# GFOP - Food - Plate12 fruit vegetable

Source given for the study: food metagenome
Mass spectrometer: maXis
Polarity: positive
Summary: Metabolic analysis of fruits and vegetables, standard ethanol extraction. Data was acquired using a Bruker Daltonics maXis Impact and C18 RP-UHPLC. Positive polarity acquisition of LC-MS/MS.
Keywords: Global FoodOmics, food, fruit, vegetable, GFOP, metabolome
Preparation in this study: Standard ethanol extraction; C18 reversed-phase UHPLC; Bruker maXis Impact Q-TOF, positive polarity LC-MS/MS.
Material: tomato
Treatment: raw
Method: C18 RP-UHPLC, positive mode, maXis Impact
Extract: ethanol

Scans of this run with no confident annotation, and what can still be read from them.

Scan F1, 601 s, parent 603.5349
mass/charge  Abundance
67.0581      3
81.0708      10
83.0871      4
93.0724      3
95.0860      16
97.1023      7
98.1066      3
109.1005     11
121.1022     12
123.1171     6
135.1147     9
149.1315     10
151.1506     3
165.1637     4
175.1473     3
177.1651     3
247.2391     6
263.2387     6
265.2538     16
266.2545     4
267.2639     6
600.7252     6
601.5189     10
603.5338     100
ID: Ion formula probably C39H71O4+. This spectrum alone may not be enough to confirm it.

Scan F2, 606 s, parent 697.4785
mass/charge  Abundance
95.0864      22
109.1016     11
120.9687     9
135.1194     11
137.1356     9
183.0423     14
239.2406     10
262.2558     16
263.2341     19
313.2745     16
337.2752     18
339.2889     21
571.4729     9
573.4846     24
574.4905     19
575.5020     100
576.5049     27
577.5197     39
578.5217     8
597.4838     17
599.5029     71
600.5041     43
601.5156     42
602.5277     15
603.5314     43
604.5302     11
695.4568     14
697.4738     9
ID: C39H70O8P+; most likely C39H69O8P as [M+H]+. No structure assigned. This scan alone may not settle the call.
Fragment ions: 95.0864 C7H11+; 109.1016 C8H13+; 120.9687 C2H2O4P+; 183.0423 C5H12O5P+; 313.2745 C19H37O3+; 337.2752 C21H37O3+; 339.2889 C21H39O3+; 571.4729 C37H63O4+; 573.4846 C37H65O4+; 575.5020 C37H67O4+; 577.5197 C37H69O4+; 599.5029 C39H67O4+ loss of H3PO4; 601.5156 C39H69O4+ loss of HO4P; 602.5277 C39H70O4+•; 697.4738 C39H70O8P+ (precursor)

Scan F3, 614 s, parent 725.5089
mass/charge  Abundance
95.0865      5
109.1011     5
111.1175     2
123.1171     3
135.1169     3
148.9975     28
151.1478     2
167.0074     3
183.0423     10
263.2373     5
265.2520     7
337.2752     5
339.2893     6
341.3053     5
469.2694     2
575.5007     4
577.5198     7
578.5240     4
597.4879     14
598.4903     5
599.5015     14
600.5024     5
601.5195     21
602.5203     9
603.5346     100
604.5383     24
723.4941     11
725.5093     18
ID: C41H74O8P+; most likely C41H73O8P as [M+H]+. No structure assigned. This scan alone may not settle the call.
Structure candidates for C41H73O8P [M+H]+, most likely first: 30% CCCCCC=CCC=CCCCCCCCC(=O)OCC(COP(=O)(O)OCC)OC(=O)CCCCCCCC=CCC=CCCCCC; 7% CCC=CCC=CCC=CCCCCCCCCCC(=O)OC(COC(=O)CCCCCCCC=CCCCCCC)COP(=O)(O)OCC; 63% something else
Fragment ions: 109.1011 C8H13+; 183.0423 C5H12O5P+; 263.2373 C18H31O+; 265.2520 C18H33O+; 337.2752 C21H37O3+; 339.2893 C21H39O3+; 341.3053 C21H41O3+; 577.5198 C37H69O4+; 599.5015 C39H67O4+; 601.5195 C39H69O4+; 603.5346 C39H71O4+; 725.5093 C41H74O8P+ (precursor)

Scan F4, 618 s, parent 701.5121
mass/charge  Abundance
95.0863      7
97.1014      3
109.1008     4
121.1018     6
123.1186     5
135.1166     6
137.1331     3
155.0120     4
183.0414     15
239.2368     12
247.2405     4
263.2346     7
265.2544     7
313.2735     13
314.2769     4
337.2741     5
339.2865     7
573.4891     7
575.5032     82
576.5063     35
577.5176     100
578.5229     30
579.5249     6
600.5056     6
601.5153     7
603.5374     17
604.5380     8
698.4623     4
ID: Tentatively CCCCCC=CCC=CCCCCCCCC(=O)OCC(COP(=O)(O)OCC)OC(=O)CCCCCCCCCCCCCCC or a related isomer (C39H73O8P, [M+H]+). Likely class: Glycerophospholipids.
Structure candidates for C39H73O8P [M+H]+, most likely first: 30% 1-palmitoyl-2-linoleoyl-glycero-3-phosphoethanol, CCCCCC=CCC=CCCCCCCCC(=O)OC(COC(=O)CCCCCCCCCCCCCCC)COP(=O)(O)OCC; 14% CCCCCC=CCC=CCCCCCCCC(=O)OCC(COP(=O)(O)OCC)OC(=O)CCCCCCCCCCCCCCC; 6% CCCCCC=CCCCCCCCC(=O)OCC(COP(=O)(O)OCC)OC(=O)CCCCCCCC=CCCCCCCCCC; 5% CCCCCCCC=CCCCCCCCC(=O)OCC(COP(=O)(O)OCC)OC(=O)CCCCCCCC=CCCCCCCC; 45% something else
Fragment ions: 95.0863 C7H11+; 121.1018 C9H13+; 135.1166 C10H15+; 183.0414 C5H12O5P+; 239.2368 C16H31O+; 313.2735 C19H37O3+; 337.2741 C21H37O3+; 573.4891 C37H65O4+; 575.5032 C37H67O4+; 577.5176 C37H69O4+; 603.5374 C39H71O4+ loss of H3PO4

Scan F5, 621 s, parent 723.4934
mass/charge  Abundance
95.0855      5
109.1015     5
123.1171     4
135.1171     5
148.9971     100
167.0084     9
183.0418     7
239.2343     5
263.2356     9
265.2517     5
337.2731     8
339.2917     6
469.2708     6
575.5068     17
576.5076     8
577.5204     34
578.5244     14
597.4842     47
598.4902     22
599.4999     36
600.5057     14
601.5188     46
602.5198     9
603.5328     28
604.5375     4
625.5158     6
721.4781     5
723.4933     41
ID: C41H72O8P+; most likely C41H71O8P as [M+H]+. No structure assigned. This scan alone may not settle the call.
Structure candidates for C41H71O8P [M+H]+, most likely first: 38% CCC=CCC=CCC=CCCCCCCCC(=O)OC(COC(=O)CCCCCCCC=CCC=CCCCCC)COP(=O)(O)OCC; 62% something else
Fragment ions: 95.0855 C7H11+; 109.1015 C8H13+; 123.1171 C9H15+; 135.1171 C10H15+; 183.0418 C5H12O5P+; 263.2356 C18H31O+; 265.2517 C18H33O+; 337.2731 C21H37O3+; 469.2708 C25H42O6P+; 577.5204 C37H69O4+; 599.4999 C39H67O4+; 601.5188 C39H69O4+; 603.5328 C39H71O4+; 625.5158 C41H69O4+ loss of H3PO4; 723.4933 C41H72O8P+ (precursor)

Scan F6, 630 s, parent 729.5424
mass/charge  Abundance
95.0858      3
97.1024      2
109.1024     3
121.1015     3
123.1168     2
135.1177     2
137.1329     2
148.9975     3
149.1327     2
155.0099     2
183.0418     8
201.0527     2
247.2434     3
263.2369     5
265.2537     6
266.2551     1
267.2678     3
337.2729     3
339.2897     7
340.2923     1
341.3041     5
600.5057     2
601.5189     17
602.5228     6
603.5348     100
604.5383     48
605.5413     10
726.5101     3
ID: Tentatively CCCCCC=CCC=CCCCCCCCC(=O)OC(COC(=O)CCCCCCCCCCCCCCCCC)COP(=O)(O)OCC or a related isomer (C41H77O8P, [M+H]+).
Structure candidates for C41H77O8P [M+H]+, most likely first: 63% CCCCCC=CCC=CCCCCCCCC(=O)OC(COC(=O)CCCCCCCCCCCCCCCCC)COP(=O)(O)OCC; 37% something else
Fragment ions: 183.0418 C5H12O5P+; 263.2369 C18H31O+; 265.2537 C18H33O+; 339.2897 C21H39O3+; 341.3041 C21H41O3+; 601.5189 C39H69O4+; 603.5348 C39H71O4+

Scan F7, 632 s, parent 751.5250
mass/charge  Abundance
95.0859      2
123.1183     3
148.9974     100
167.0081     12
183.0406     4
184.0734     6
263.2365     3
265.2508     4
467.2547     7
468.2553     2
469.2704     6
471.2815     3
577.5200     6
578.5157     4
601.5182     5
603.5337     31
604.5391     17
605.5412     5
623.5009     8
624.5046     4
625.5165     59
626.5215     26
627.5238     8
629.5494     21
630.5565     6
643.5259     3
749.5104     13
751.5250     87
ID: C41H77NaO8P+; most likely C41H77O8P as [M+Na]+. No structure assigned. Likely class: Glycerophospholipids.
Structure candidates for C41H77O8P [M+Na]+, most likely first: 30% CCCCCCCCC=CCCCCCCCC(=O)OCC(COP(=O)(O)OCC)OC(=O)CCCCCCCC=CCCCCCCCC; 7% CCCCCCCCC=CCCCCCCCC(=O)OCC(COP(=O)(OC)OC)OC(=O)CCCCCCCC=CCCCCCCCC; 63% something else
Fragment ions: 148.9974 C2H7NaO4P+; 167.0081 C2H9NaO5P+; 467.2547 C23H41NaO6P+; 577.5200 C37H69O4+; 629.5494 C39H74NaO4+; 751.5250 C41H77NaO8P+ (precursor)

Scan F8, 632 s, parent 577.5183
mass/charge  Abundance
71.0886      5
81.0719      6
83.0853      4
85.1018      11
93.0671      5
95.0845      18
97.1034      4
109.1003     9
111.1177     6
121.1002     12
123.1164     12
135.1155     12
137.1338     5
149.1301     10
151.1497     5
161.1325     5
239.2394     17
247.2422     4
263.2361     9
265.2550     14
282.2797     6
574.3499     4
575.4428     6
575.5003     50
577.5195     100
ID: Ion formula probably C37H69O4+. This scan alone may not settle the call.

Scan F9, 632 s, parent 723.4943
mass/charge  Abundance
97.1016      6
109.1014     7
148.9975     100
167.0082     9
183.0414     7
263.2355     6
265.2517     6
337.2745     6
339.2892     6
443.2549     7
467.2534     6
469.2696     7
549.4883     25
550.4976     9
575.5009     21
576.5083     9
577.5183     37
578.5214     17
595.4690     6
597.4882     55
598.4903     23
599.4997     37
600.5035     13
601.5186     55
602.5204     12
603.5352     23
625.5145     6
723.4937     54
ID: C41H72O8P+; most likely C41H71O8P as [M+H]+. No structure assigned. This scan alone may not settle the call.
Structure candidates for C41H71O8P [M+H]+, most likely first: 38% CCC=CCC=CCC=CCCCCCCCC(=O)OC(COC(=O)CCCCCCCC=CCC=CCCCCC)COP(=O)(O)OCC; 62% something else
Fragment ions: 97.1016 C7H13+; 109.1014 C8H13+; 183.0414 C5H12O5P+; 263.2355 C18H31O+; 265.2517 C18H33O+; 337.2745 C21H37O3+; 339.2892 C21H39O3+; 443.2549 C23H40O6P+; 467.2534 C25H40O6P+; 469.2696 C25H42O6P+; 549.4883 C35H65O4+; 575.5009 C37H67O4+; 577.5183 C37H69O4+; 601.5186 C39H69O4+; 603.5352 C39H71O4+; 723.4937 C41H72O8P+ (precursor)

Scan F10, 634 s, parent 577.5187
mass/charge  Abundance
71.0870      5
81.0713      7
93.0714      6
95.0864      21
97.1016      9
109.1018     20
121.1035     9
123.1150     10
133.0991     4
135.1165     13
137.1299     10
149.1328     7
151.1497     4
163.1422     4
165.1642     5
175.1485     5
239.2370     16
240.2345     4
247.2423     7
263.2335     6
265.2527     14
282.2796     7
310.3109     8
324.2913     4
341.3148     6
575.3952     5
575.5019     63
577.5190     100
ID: Composition C37H69O4+; not identified further.

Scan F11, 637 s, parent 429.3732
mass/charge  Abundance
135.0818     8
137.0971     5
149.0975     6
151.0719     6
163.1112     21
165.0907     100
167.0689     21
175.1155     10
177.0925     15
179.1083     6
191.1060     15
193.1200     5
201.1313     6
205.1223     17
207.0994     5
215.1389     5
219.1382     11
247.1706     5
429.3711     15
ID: Composition C29H49O2+; not identified further. Likely class: Prenol lipids. This scan alone may not settle the call.
Structure candidates for C29H48O2 [M+H]+, most likely first: 30% C=C(C)CCCC(C)CCCC(C)CCCC1(C)CCc2c(C)c(O)c(C)c(C)c2O1; 3% C=C(C)C(CCC(C)CCCC(C)C)CCC1(C)CCc2c(C)c(O)c(C)c(C)c2O1; 67% something else
Fragment ions: 163.1112 C11H15O+; 165.0907 C10H13O2+; 191.1060 C12H15O2+; 205.1223 C13H17O2+; 219.1382 C14H19O2+; 247.1706 C16H23O2+; 429.3711 C29H49O2+ (precursor)

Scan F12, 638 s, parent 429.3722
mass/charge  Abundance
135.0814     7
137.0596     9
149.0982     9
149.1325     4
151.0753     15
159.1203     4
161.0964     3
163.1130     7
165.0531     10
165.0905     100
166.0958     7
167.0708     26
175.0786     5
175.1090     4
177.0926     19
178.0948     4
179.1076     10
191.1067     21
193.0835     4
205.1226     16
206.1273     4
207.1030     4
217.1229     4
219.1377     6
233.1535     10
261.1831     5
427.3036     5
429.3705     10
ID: Ion formula probably C29H49O2+.
Structure candidates, most likely first: 30% Cc1c(C)c2c(c(C)c1O)C=CC(C)(CCCC(C)CCCC(C)CCCC(C)C)O2 as [M+H]+; 7% Tocopherylquinone, CC1=C(C)C(=O)C(CCC(C)(O)CCCC(C)CCCC(C)CCCC(C)C)=C(C)C1=O as [M+H-H2O]+; 63% something else
Fragment ions: 137.0596 C8H9O2+; 149.1325 C11H17+; 151.0753 C9H11O2+; 165.0905 C10H13O2+; 191.1067 C12H15O2+; 205.1226 C13H17O2+; 219.1377 C14H19O2+; 233.1535 C15H21O2+; 429.3705 C29H49O2+ (precursor)

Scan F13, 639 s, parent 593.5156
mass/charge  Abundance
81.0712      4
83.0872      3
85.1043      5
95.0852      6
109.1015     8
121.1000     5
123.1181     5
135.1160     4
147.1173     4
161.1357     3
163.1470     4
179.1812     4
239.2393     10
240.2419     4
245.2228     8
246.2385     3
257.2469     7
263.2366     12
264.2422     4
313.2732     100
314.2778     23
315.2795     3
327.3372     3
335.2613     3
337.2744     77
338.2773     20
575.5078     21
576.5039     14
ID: Candidate ion formulas, none certain: C37H69O5+ 0.90. Assuming C37H69O5+: main product ions: 337.2744 C21H37O3+, 313.2732 C19H37O3+, 263.2366 C18H31O+, 257.2469 C16H33O2+, 135.1160 C10H15+, 109.1015 C8H13+, 95.0852 C7H11+. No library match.

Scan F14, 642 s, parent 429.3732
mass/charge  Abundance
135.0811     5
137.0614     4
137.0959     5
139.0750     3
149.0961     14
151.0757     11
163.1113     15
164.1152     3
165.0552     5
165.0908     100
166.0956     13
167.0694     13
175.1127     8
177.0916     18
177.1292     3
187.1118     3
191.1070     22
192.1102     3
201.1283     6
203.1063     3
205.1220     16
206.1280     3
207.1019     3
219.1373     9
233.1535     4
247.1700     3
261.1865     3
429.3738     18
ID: Ion formula probably C29H49O2+.
Structure candidates, most likely first: 30% Cc1c(C)c2c(c(C)c1O)C=CC(C)(CCCC(C)CCCC(C)CCCC(C)C)O2 as [M+H]+; 7% Tocopherylquinone, CC1=C(C)C(=O)C(CCC(C)(O)CCCC(C)CCCC(C)CCCC(C)C)=C(C)C1=O as [M+H-H2O]+; 63% something else
Fragment ions: 135.0811 C9H11O+; 137.0959 C9H13O+; 149.0961 C10H13O+; 151.0757 C9H11O2+; 163.1113 C11H15O+; 165.0908 C10H13O2+; 177.0916 C11H13O2+; 191.1070 C12H15O2+; 201.1283 C14H17O+; 205.1220 C13H17O2+; 219.1373 C14H19O2+; 429.3738 C29H49O2+ (precursor)

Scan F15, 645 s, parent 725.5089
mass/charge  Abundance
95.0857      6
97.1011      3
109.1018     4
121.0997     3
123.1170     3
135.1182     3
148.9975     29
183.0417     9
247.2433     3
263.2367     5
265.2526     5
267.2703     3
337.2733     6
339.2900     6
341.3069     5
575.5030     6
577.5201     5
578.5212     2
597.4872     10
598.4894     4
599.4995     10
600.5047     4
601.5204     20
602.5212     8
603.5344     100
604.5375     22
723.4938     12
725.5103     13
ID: C41H74O8P+; most likely C41H73O8P as [M+H]+. No structure assigned. This scan alone may not settle the call.
Structure candidates for C41H73O8P [M+H]+, most likely first: 30% CCCCCC=CCC=CCCCCCCCC(=O)OCC(COP(=O)(O)OCC)OC(=O)CCCCCCCC=CCC=CCCCCC; 7% CCC=CCC=CCC=CCCCCCCCCCC(=O)OC(COC(=O)CCCCCCCC=CCCCCCC)COP(=O)(O)OCC; 63% something else
Fragment ions: 95.0857 C7H11+; 109.1018 C8H13+; 183.0417 C5H12O5P+; 263.2367 C18H31O+; 265.2526 C18H33O+; 337.2733 C21H37O3+; 339.2900 C21H39O3+; 341.3069 C21H41O3+; 575.5030 C37H67O4+; 577.5201 C37H69O4+; 601.5204 C39H69O4+; 603.5344 C39H71O4+; 725.5103 C41H74O8P+ (precursor)

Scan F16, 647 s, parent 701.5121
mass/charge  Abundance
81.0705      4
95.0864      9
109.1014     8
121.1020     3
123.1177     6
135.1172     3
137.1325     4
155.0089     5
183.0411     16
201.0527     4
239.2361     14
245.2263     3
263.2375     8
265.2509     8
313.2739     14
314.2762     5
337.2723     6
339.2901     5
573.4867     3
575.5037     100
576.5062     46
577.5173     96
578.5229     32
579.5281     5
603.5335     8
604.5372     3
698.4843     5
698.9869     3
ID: Tentatively CCCCCC=CCC=CCCCCCCCC(=O)OCC(COP(=O)(O)OCC)OC(=O)CCCCCCCCCCCCCCC or a related isomer (C39H73O8P, [M+H]+). Likely class: Glycerophospholipids.
Structure candidates for C39H73O8P [M+H]+, most likely first: 30% 1-palmitoyl-2-linoleoyl-glycero-3-phosphoethanol, CCCCCC=CCC=CCCCCCCCC(=O)OC(COC(=O)CCCCCCCCCCCCCCC)COP(=O)(O)OCC; 14% CCCCCC=CCC=CCCCCCCCC(=O)OCC(COP(=O)(O)OCC)OC(=O)CCCCCCCCCCCCCCC; 56% something else
Fragment ions: 81.0705 C6H9+; 95.0864 C7H11+; 109.1014 C8H13+; 123.1177 C9H15+; 183.0411 C5H12O5P+; 239.2361 C16H31O+; 263.2375 C18H31O+; 313.2739 C19H37O3+; 337.2723 C21H37O3+; 339.2901 C21H39O3+; 575.5037 C37H67O4+; 577.5173 C37H69O4+; 603.5335 C39H71O4+ loss of H3PO4

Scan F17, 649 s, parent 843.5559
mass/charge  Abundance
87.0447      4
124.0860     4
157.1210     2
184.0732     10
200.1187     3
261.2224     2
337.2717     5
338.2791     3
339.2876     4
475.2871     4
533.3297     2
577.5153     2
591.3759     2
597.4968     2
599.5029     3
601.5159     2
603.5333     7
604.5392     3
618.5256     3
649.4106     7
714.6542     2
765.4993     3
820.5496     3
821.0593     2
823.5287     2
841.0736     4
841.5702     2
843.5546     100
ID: Fragments with one fitting formula: 124.0860 C6H10N3+, 87.0447 C4H7O2+. Formula: undetermined. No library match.

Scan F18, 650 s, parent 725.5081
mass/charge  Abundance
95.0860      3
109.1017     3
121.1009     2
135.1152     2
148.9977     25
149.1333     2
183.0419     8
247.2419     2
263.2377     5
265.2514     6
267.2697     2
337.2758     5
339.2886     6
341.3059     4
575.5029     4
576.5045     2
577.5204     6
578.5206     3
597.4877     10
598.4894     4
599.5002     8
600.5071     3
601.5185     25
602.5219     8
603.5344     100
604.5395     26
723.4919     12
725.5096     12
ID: C39H75NaO8P+; most likely C39H75O8P as [M+Na]+. No structure assigned. Likely class: Glycerophospholipids. This scan alone may not settle the call.
Structure candidates for C39H75O8P [M+Na]+, most likely first: 30% 1-palmitoyl-2-oleoyl-glycero-3-phosphoethanol, CCCCCCCCC=CCCCCCCCC(=O)OC(COC(=O)CCCCCCCCCCCCCCC)COP(=O)(O)OCC; 9% CCCCCCCCC=CCCCCCCCC(=O)OCC(COP(=O)(O)OCC)OC(=O)CCCCCCCCCCCCCCC; 61% something else
Fragment ions: 148.9977 C2H7NaO4P+; 263.2377 C18H31O+; 341.3059 C21H41O3+; 577.5204 C37H69O4+; 599.5002 C37H68NaO4+; 601.5185 C37H70NaO4+; 603.5344 C37H72NaO4+; 725.5096 C39H75NaO8P+ (precursor)

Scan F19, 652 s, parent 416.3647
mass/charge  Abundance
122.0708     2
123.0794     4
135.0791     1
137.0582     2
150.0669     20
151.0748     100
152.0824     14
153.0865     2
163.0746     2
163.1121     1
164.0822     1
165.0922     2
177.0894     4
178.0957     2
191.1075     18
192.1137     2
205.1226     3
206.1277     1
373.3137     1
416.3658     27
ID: Candidate ion formulas, none certain: C24H51NO2P+ 0.13; C26H46N3O+ 0.08. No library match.
